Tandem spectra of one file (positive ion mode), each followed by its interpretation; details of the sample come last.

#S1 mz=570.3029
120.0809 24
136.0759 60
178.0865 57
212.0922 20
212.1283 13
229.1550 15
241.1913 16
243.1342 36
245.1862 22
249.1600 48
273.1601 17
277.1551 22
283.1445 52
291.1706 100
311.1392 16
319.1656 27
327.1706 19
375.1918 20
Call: Formula candidates: C27H44N3O10+ 0.16. Observed at 3.5 min.

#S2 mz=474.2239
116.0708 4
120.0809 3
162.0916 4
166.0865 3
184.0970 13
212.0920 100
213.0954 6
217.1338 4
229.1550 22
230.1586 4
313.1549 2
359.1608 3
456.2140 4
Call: Formula candidates: C24H32N3O7+ 0.74. The first would be C24H31N3O7 as [M+H]+. If C24H32N3O7+: peaks explained: 456.2140 C24H30N3O6+, 229.1550 C11H21N2O3+, 212.0920 C10H14NO4+, 184.0970 C9H14NO3+, 162.0916 C10H12NO+, 116.0708 C5H10NO2+. Observed at 3.8 min.

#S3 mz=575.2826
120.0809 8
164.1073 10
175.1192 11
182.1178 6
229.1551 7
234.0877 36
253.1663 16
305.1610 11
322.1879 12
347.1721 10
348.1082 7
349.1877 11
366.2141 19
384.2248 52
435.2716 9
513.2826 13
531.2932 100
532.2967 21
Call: Best ion formula, uncertain: C27H39N6O8+. This spectrum alone may not be enough to confirm it. Estimated probability 0.64. Observed at 3.7 min.
Structure candidates for C27H38N6O8 [M+H]+, most likely first: NC(=O)CCC(NC(=O)C1CCCN1C(=O)C1CCCN1C(=O)C(N)Cc1ccccc1)C(=O)NC(CO)C(=O)O (0.40) | not listed (0.60)
Peaks: 164.1073 C10H14NO+ | 175.1192 C6H15N4O2+ | 182.1178 C10H16NO2+ | 229.1551 C11H21N2O3+ | 234.0877 C11H12N3O3+ | 253.1663 C12H21N4O2+ | 305.1610 C15H21N4O3+ | 322.1879 C15H24N5O3+ | 347.1721 C17H23N4O4+ | 348.1082 C17H18NO7+ | 349.1877 C17H25N4O4+ | 366.2141 C17H28N5O4+ | 384.2248 C17H30N5O5+ loss of C10H9NO3 | 435.2716 C21H35N6O4+ loss of C6H4O4 | 513.2826 C26H37N6O5+ loss of CH2O3 | 531.2932 C26H39N6O6+ loss of CO2

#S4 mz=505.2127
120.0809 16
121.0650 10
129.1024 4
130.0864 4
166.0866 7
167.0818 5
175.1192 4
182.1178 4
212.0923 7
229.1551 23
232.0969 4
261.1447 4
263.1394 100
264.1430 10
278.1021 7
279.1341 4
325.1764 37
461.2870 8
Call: Likely formula C24H32N4O6S ([M+H]+, ion C24H33N4O6S+). Estimated probability 0.86. Observed at 3.7 min.
Structure candidates for C24H32N4O6S [M+H]+, most likely first: CSCCC(NC(=O)C1CCC(=O)N1)C(=O)N1CCCC1C(=O)NC(Cc1ccccc1)C(=O)O (in silico) (0.10) | not listed (0.90)
Peaks: 121.0650 C8H9O+ | 166.0866 C9H12NO2+ | 167.0818 C8H11N2O2+ | 182.1178 C10H16NO2+ | 212.0923 C10H14NO4+ | 229.1551 C11H21N2O3+ | 232.0969 C13H14NO3+ | 263.1394 C14H19N2O3+ | 278.1021 C14H16NO5+ | 279.1341 C14H19N2O4+ | 325.1764 C16H25N2O5+ loss of C8H8N2OS

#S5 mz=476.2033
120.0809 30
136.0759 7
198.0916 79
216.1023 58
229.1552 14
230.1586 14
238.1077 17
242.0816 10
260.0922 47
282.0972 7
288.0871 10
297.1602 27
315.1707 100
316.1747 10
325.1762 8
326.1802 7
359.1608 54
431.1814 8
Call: Formula candidates: C23H30N3O8+ 0.43. Observed at 3.5 min.

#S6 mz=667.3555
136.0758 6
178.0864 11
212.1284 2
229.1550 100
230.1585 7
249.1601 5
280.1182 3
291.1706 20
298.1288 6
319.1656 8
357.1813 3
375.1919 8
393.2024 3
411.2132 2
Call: Best ion formula, uncertain: C32H51N4O11+. Estimated probability 0.62. Observed at 3.6 min.
Peaks: 178.0864 C10H12NO2+ | 229.1550 C11H21N2O3+ | 249.1601 C14H21N2O2+ | 291.1706 C16H23N2O3+ | 298.1288 C14H20NO6+ | 319.1656 C17H23N2O4+ | 375.1919 C20H27N2O5+

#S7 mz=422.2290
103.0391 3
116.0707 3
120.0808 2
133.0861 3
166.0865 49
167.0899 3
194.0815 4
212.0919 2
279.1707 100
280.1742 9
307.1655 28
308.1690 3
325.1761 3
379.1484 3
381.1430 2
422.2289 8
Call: Likely formula C21H31N3O6 ([M+H]+, ion C21H32N3O6+). Estimated probability 0.73. Observed at 3.5 min.
Peaks: 166.0865 C9H12NO2+ | 279.1707 C15H23N2O3+ loss of C6H9NO3 | 307.1655 C16H23N2O4+ loss of C5H9NO2 | 422.2289 C21H32N3O6+ precursor

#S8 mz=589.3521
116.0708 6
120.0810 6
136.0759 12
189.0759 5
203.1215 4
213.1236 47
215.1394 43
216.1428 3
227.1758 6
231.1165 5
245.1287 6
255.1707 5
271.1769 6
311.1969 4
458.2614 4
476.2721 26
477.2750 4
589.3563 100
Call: By mass alone: 116.0708 C5H10NO2+. Observed at 3.5 min.

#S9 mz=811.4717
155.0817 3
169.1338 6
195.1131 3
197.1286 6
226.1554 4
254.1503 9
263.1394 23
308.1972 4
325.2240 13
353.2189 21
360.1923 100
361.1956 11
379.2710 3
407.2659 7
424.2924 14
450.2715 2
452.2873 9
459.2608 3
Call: Best ion formula, uncertain: C41H63N8O9+. Estimated probability 0.76. Observed at 3.7 min.
Peaks: 169.1338 C9H17N2O+ | 197.1286 C10H17N2O2+ | 254.1503 C12H20N3O3+ | 263.1394 C14H19N2O3+ | 325.2240 C16H29N4O3+

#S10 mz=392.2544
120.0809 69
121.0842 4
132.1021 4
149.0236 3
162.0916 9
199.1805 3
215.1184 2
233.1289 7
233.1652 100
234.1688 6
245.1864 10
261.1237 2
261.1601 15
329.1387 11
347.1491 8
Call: Tentatively Phe-Leu-Leu, CC(C)CC(NC(=O)C(CC(C)C)NC(=O)C(N)Cc1ccccc1)C(=O)O or a related isomer (C21H33N3O4, [M+H]+). Likely class: Polypeptides. Estimated probability 0.53. Observed at 3.7 min.
Structure candidates for C21H33N3O4 [M+H]+, most likely first: Phe-Leu-Leu, CC(C)CC(NC(=O)C(CC(C)C)NC(=O)C(N)Cc1ccccc1)C(=O)O (0.34) | Phe-Leu-Ile, CCC(C)C(NC(=O)C(CC(C)C)NC(=O)C(N)Cc1ccccc1)C(=O)O (0.14) | Phe-Ile-Leu, CCC(C)C(NC(=O)C(N)Cc1ccccc1)C(=O)NC(CC(C)C)C(=O)O (0.08) | Phe-Ile-Ile, CCC(C)C(NC(=O)C(NC(=O)C(N)Cc1ccccc1)C(C)CC)C(=O)O (0.05) | not listed (0.39)
Peaks: 162.0916 C10H12NO+ | 233.1289 C13H17N2O2+ loss of C8H17NO2 | 233.1652 C14H21N2O+ loss of C7H13NO3 | 245.1864 C12H25N2O3+ loss of C9H9NO | 261.1601 C15H21N2O2+ loss of C6H13NO2

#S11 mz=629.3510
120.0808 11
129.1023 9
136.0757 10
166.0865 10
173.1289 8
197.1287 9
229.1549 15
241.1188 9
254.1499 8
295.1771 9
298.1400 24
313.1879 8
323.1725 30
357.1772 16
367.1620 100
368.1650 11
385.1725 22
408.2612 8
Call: Best ion formula, uncertain: C28H49N6O10+. Estimated probability 0.65. Observed at 3.8 min.
Peaks: 166.0865 C9H12NO2+ | 173.1289 C8H17N2O2+ | 197.1287 C10H17N2O2+ | 229.1549 C11H21N2O3+ | 241.1188 C11H17N2O4+ | 254.1499 C12H20N3O3+ | 295.1771 C14H23N4O3+ | 298.1400 C13H20N3O5+ | 313.1879 C14H25N4O4+ | 323.1725 C15H23N4O4+ | 367.1620 C16H23N4O6+ | 385.1725 C16H25N4O7+ | 408.2612 C20H34N5O4+

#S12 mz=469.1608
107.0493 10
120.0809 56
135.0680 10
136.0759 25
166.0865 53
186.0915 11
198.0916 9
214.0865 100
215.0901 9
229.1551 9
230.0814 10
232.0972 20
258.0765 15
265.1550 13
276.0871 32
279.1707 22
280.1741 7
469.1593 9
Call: Formula candidates: C24H25N2O8+ 0.62. If C24H25N2O8+: peaks explained: 276.0871 C14H14NO5+, 258.0765 C14H12NO4+, 232.0972 C13H14NO3+, 230.0814 C13H12NO3+, 214.0865 C13H12NO2+, 198.0916 C13H12NO+, 186.0915 C12H12NO+, 166.0865 C9H12NO2+, 107.0493 C7H7O+. Observed at 3.7 min.

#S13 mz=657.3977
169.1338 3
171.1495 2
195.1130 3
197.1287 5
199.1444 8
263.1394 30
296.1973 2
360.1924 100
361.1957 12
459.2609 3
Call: Likely CC(C)C(N)C(=O)NC(C(=O)NC(C(=O)N1CCCC1C(=O)N1CCCC1C(=O)NC(Cc1ccccc1)C(=O)O)C(C)C)C(C)C or a close isomer (C34H52N6O7, [M+H]+). Likely class: Polypeptides. Estimated probability 0.72. Observed at 3.7 min.
Structure candidates for C34H52N6O7 [M+H]+, most likely first: CC(C)C(N)C(=O)NC(C(=O)NC(C(=O)N1CCCC1C(=O)N1CCCC1C(=O)NC(Cc1ccccc1)C(=O)O)C(C)C)C(C)C (0.72) | not listed (0.28)
Peaks: 197.1287 C10H17N2O2+ | 199.1444 C10H19N2O2+ | 263.1394 C14H19N2O3+ | 360.1924 C19H26N3O4+

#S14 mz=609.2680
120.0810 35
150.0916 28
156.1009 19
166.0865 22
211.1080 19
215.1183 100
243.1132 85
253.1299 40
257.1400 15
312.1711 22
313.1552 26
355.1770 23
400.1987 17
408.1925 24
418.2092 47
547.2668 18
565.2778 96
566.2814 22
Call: Mass differences fit CO2 to 565.2778. By mass alone: 150.0916 C9H12NO+. Observed at 3.7 min.

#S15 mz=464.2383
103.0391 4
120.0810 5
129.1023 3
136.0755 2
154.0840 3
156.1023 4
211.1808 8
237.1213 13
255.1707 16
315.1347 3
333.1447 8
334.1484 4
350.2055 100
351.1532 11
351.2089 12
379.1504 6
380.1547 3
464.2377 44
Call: Best ion formula, uncertain: C21H35N3NaO7+. This scan alone may not settle the call. Estimated probability 0.70. Observed at 3.7 min.
Peaks: 211.1808 C12H23N2O+ | 237.1213 C10H18N2NaO3+ | 255.1707 C13H23N2O3+ | 350.2055 C16H29N3NaO4+ loss of C5H6O3 | 351.1532 C15H24N2NaO6+ loss of C6H11NO | 464.2377 C21H35N3NaO7+ precursor

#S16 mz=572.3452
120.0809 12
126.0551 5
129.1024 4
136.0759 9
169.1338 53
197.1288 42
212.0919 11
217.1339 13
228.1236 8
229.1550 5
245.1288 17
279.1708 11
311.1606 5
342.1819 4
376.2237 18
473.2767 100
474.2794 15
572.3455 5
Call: Tentatively CC(C)CC(NC(=O)C(Cc1ccccc1)NC(=O)C1CCCN1C(=O)C1CCCN1C(=O)C(N)C(C)C)C(=O)O or a related isomer (C30H45N5O6, [M+H]+). Likely class: Polypeptides. Estimated probability 0.54. Observed at 3.7 min.
Structure candidates for C30H45N5O6 [M+H]+, most likely first: CC(C)CC(NC(=O)C(Cc1ccccc1)NC(=O)C1CCCN1C(=O)C1CCCN1C(=O)C(N)C(C)C)C(=O)O (0.54) | CCC(C)C(NC(=O)C(Cc1ccccc1)NC(=O)C1CCCN1C(=O)C1CCCN1C(=O)C(N)C(C)C)C(=O)O (in silico) (0.05) | not listed (0.41)
Peaks: 126.0551 C6H8NO2+ | 169.1338 C9H17N2O+ | 197.1288 C10H17N2O2+ | 212.0919 C10H14NO4+ | 217.1339 C13H17N2O+ | 229.1550 C11H21N2O3+ | 245.1288 C14H17N2O2+ | 279.1708 C15H23N2O3+ | 311.1606 C15H23N2O5+ | 342.1819 C19H24N3O3+ | 376.2237 C20H30N3O4+ loss of C10H16N2O2 | 473.2767 C25H37N4O5+ loss of C5H9NO | 572.3455 C30H46N5O6+ precursor

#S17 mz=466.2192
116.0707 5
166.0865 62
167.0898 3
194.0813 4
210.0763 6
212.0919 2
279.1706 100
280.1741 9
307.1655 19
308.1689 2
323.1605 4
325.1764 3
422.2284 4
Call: Likely formula C22H31N3O8 ([M+H]+, ion C22H32N3O8+). Likely class: Carboxylic acids and derivatives. Estimated probability 0.85. Observed at 3.5 min.
Peaks: 116.0707 C5H10NO2+ | 166.0865 C9H12NO2+ | 210.0763 C10H12NO4+ | 279.1706 C15H23N2O3+ loss of C7H9NO5 | 307.1655 C16H23N2O4+ loss of C6H9NO4 | 323.1605 C16H23N2O5+ loss of C6H9NO3

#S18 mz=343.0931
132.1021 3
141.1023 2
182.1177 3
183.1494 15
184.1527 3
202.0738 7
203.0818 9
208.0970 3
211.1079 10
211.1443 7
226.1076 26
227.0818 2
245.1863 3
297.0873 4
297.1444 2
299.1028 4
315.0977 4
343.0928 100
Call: Reads as metal adduct ion. Estimated probability 0.52. Observed at 3.5 min.

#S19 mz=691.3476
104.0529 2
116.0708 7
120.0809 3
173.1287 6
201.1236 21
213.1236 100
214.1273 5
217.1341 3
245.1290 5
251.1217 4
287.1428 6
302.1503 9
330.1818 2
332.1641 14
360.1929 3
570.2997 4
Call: Likely formula C33H50N6O8S ([M+H]+, ion C33H51N6O8S+). Likely class: Polypeptides. Estimated probability 0.89. Observed at 3.6 min.
Structure candidates for C33H50N6O8S [M+H]+, most likely first: CSCCC(NC(=O)C(NC(=O)C(N)C(C)O)C(C)C)C(=O)NC(Cc1ccccc1)C(=O)N1CCCC1C(=O)N1CCCC1C(=O)O (in silico) (0.15) | not listed (0.85)
Peaks: 116.0708 C5H10NO2+ | 173.1287 C8H17N2O2+ | 201.1236 C9H17N2O3+ | 213.1236 C10H17N2O3+ | 245.1290 C14H17N2O2+ | 251.1217 C13H19N2OS+

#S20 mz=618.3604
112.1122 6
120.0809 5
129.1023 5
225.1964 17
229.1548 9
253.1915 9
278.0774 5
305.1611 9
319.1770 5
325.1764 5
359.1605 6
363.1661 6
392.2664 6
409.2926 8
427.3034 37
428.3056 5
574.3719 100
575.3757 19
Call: Best ion formula, uncertain: C30H48N7O7+. Estimated probability 0.82. Observed at 3.8 min.
Peaks: 112.1122 C7H14N+ | 225.1964 C13H25N2O+ | 229.1548 C11H21N2O3+ | 253.1915 C14H25N2O2+ | 278.0774 C12H12N3O5+ | 305.1611 C15H21N4O3+ | 319.1770 C16H23N4O3+ | 359.1605 C19H23N2O5+ | 363.1661 C17H23N4O5+ | 392.2664 C20H34N5O3+ | 427.3034 C20H39N6O4+ loss of C10H9NO3 | 574.3719 C29H48N7O5+ loss of CO2

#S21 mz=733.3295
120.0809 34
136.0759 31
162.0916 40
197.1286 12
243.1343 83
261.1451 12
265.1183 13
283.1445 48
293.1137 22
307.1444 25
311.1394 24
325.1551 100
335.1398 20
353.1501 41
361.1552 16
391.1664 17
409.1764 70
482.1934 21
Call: Best ion formula, uncertain: C36H45N8O9+. This ion alone may not settle the call. Estimated probability 0.63. Observed at 3.7 min.
Peaks: 162.0916 C10H12NO+ | 197.1286 C10H17N2O2+ | 243.1343 C11H19N2O4+ | 265.1183 C13H17N2O4+ | 283.1445 C17H19N2O2+ | 307.1444 C19H19N2O2+ | 311.1394 C18H19N2O3+ | 325.1551 C19H21N2O3+ | 335.1398 C20H19N2O3+ | 361.1552 C22H21N2O3+

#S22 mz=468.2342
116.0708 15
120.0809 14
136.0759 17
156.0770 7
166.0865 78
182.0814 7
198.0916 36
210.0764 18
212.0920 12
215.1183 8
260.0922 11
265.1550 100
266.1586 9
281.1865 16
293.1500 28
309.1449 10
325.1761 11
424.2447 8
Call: Likely formula C22H30N2O8 ([M+NH4]+, ion C22H34N3O8+). Likely class: Carboxylic acids and derivatives. This scan alone may not settle the call. Estimated probability 0.89. Observed at 3.6 min.
Peaks: 116.0708 C5H10NO2+ | 156.0770 C6H10N3O2+ | 166.0865 C9H12NO2+ | 182.0814 C9H12NO3+ | 198.0916 C13H12NO+ | 210.0764 C10H12NO4+ | 212.0920 C10H14NO4+ | 215.1183 C13H15N2O+ | 260.0922 C14H14NO4+ | 265.1550 C14H21N2O3+ | 281.1865 C15H25N2O3+ loss of C7H9NO5 | 293.1500 C15H21N2O4+ loss of C7H13NO4 | 309.1449 C15H21N2O5+ loss of C7H13NO3 | 325.1761 C16H25N2O5+ loss of C6H9NO3 | 424.2447 C21H34N3O6+ loss of CO2

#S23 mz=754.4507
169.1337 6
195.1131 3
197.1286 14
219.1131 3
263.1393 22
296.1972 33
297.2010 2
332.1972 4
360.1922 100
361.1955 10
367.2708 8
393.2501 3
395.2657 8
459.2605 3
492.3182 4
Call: Likely formula C39H59N7O8 ([M+H]+, ion C39H60N7O8+). Likely class: Polypeptides. Estimated probability 0.88. Observed at 3.7 min.
Structure candidates for C39H59N7O8 [M+H]+, most likely first: CC(C)C(N)C(=O)N1CCCC1C(=O)NC(C(=O)NC(C(=O)N1CCCC1C(=O)N1CCCC1C(=O)NC(Cc1ccccc1)C(=O)O)C(C)C)C(C)C (in silico) (0.12) | not listed (0.88)
Peaks: 169.1337 C9H17N2O+ | 197.1286 C10H17N2O2+ | 263.1393 C14H19N2O3+ | 296.1972 C15H26N3O3+ | 332.1972 C18H26N3O3+

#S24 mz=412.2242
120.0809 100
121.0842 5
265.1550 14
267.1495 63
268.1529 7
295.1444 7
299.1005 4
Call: Likely Phe-Phe-Val, CC(C)C(NC(=O)C(Cc1ccccc1)NC(=O)C(N)Cc1ccccc1)C(=O)O or a close isomer (C23H29N3O4, [M+H]+). Likely class: Carboxylic acids and derivatives. Estimated probability 0.73. Observed at 3.7 min.
Structure candidates for C23H29N3O4 [M+H]+, most likely first: Phe-Phe-Val, CC(C)C(NC(=O)C(Cc1ccccc1)NC(=O)C(N)Cc1ccccc1)C(=O)O (0.73) | not listed (0.27)
Peaks: 265.1550 C14H21N2O3+ loss of C9H9NO | 267.1495 C17H19N2O+ loss of C6H11NO3 | 295.1444 C18H19N2O2+ loss of C5H11NO2

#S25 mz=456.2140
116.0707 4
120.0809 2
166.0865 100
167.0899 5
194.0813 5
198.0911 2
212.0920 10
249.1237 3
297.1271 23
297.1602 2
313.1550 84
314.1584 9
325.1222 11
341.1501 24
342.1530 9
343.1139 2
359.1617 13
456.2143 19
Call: Likely formula C19H35N3O6S ([M+Na]+, ion C19H35N3NaO6S+). This ion alone may not settle the call. Estimated probability 0.86. Observed at 3.8 min.
Peaks: 166.0865 C9H12NO2+ | 194.0813 C10H12NO3+ | 212.0920 C10H14NO4+ | 297.1271 C14H21N2O3S+ loss of C5H14NNaO3 | 313.1550 C13H26N2NaO3S+ loss of C6H9NO3 | 341.1501 C14H26N2NaO4S+ loss of C5H9NO2 | 359.1617 C14H28N2NaO5S+ loss of C5H7NO | 456.2143 C19H35N3NaO6S+ precursor

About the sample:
Acquired on: Q Exactive
Preparation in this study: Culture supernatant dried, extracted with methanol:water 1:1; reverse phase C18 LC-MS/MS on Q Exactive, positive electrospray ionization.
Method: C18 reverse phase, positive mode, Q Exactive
Run type: medium control
Extract: methanol-water (1:1)
Data set: Populus trees 153 microbial isolates
